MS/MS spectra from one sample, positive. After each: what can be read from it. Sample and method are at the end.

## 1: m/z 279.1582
{95.0850, 7} C7H11+ (C9H12O4 lost) / {109.1006, 6} C8H13+ (C8H10O4 lost) / {123.1166, 5} C9H15+ (C7H8O4 lost) / {137.1323, 5} C10H17+ (C6H6O4 lost) / {149.0230, 100} C8H5O3+ (C8H18O lost) / {161.1314, 2} / {209.1539, 2} / {223.1693, 2} / {243.2092, 2} / {261.2200, 6}
Call: [M+H]+ of C16H22O4; a weak lead is Dibutyl phthalate, CCCCOC(=O)c1ccccc1C(=O)OCCCC or something close to it. Class: Benzene and substituted derivatives. Retention 503 s.
Candidates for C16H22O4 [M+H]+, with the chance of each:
Dibutyl phthalate, CCCCOC(=O)c1ccccc1C(=O)OCCCC, p=51%
Diisobutyl phthalate, CC(C)COC(=O)c1ccccc1C(=O)OCC(C)C, p=7%
MEHP, CCCCC(CC)COC(=O)c1ccccc1C(=O)O, p=5%
other, p=37%

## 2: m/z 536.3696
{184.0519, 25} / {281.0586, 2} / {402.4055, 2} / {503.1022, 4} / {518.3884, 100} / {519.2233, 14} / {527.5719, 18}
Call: Tentative composition C27H55NO7P+. Much of the strong signal is not assigned to this ion. Retention 507 s.

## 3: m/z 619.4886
{337.2356, 4} C20H33O4+ / {339.2501, 86} C18H36NaO4+ / {340.2537, 11} / {619.4893, 100} precursor
Call: Tentative composition C36H68NaO6+. Retention 512 s.

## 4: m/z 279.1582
{95.0850, 7} C7H11+ (C9H12O4 lost) / {109.1007, 3} / {123.1162, 4} C9H15+ (C7H8O4 lost) / {137.1321, 6} C10H17+ (C6H6O4 lost) / {149.0229, 100} C8H5O3+ (C8H18O lost) / {259.9403, 2} / {261.2193, 3}
Call: [M+H]+ of C16H22O4; a weak lead is Dibutyl phthalate, CCCCOC(=O)c1ccccc1C(=O)OCCCC or something close to it. Retention 514 s.
Candidates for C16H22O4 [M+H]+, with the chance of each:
Dibutyl phthalate, CCCCOC(=O)c1ccccc1C(=O)OCCCC, p=51%
Diisobutyl phthalate, CC(C)COC(=O)c1ccccc1C(=O)OCC(C)C, p=7%
MEHP, CCCCC(CC)COC(=O)c1ccccc1C(=O)O, p=5%
other, p=37%

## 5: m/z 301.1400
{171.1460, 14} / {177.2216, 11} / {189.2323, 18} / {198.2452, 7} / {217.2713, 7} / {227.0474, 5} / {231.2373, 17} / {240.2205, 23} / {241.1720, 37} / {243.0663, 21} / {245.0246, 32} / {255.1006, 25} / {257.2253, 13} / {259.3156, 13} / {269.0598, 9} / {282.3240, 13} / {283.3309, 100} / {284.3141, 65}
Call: The ion is C16H22NaO4+. Another ion of the same compound would help confirm this. Retention 515 s.

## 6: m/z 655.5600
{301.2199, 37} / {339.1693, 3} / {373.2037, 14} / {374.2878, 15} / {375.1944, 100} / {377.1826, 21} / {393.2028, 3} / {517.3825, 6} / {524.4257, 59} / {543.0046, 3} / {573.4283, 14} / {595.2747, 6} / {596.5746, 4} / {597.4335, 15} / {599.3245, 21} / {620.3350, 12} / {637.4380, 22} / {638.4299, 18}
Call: Tentative composition C38H75N2O6+. A better scan would help confirm this. Much of the strong signal is not assigned to this ion. Retention 522 s.

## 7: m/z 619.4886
{337.2349, 4} C18H34NaO4+ / {338.2386, 2} / {339.2501, 65} C18H36NaO4+ / {619.4891, 100} precursor
Call: Tentative composition C36H68NaO6+. A better scan would help confirm this. Retention 524 s.

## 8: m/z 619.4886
{337.2773, 5} / {338.3733, 3} / {339.2857, 100} C19H40NaO3+ / {340.2343, 2} / {601.5031, 3}
Call: Tentative composition C36H68NaO6+. A better scan would help confirm this. Retention 524 s.

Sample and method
Sample origin: Homo sapiens
Mass spectrometer: LTQ Velos ETD
Clinical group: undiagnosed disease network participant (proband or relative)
Material: blood plasma
Method: LC-MS/MS lipidomics, positive mode
Dataset: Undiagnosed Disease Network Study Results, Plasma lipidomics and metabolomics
